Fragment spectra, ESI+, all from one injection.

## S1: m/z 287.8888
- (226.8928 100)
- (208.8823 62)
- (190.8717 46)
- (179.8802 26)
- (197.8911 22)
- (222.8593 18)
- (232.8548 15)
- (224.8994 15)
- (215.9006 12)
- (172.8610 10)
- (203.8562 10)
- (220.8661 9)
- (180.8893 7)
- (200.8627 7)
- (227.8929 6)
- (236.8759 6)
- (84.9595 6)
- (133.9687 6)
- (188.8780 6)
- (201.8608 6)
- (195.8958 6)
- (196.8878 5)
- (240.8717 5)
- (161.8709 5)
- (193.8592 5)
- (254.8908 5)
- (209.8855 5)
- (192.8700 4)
Likely inorganic or metal-containing ion. Confidence 0.80. Retention time: 800 s.

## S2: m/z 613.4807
- (613.4818 100) C39H65O5+ precursor
- (335.2602 44) C21H35O3+
- (261.2196 18)
- (109.1022 18) C8H13+
- (337.2742 17) C21H37O3+
- (135.1165 16) C10H15+
- (595.4663 15)
- (145.1009 13) C11H13+
- (147.1179 11) C11H15+
- (121.1028 11)
- (149.1306 11)
- (133.1029 9)
- (185.1330 8) C14H17+
- (95.0878 8)
- (161.1333 8) C12H17+
- (333.2411 8)
- (173.1384 8)
- (215.1798 7) C16H23+
- (187.1473 7)
- (259.2099 7)
- (247.1990 6)
- (355.3035 6)
- (611.4275 6)
- (163.1491 6) C12H19+
- (539.4458 6) C36H59O3+ (loss of C3H6O2)
- (611.9229 6)
- (341.2811 6)
- (260.2071 6)
Best ion formula, uncertain: C39H65O5+. Retention time: 607 s.

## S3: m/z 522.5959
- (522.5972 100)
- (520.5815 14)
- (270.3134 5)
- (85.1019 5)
Composition C36H76N+; not identified further. Retention time: 721 s.

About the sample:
Source given for the study: food metagenome
Instrument: maXis
Extract: ethanol
Material: Duck_cooked_NS_as_to_skin_eaten
Food description: duck
Method: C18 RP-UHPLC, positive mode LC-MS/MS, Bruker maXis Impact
Title: GFOP - Food - Plate22 grain complex
MassIVE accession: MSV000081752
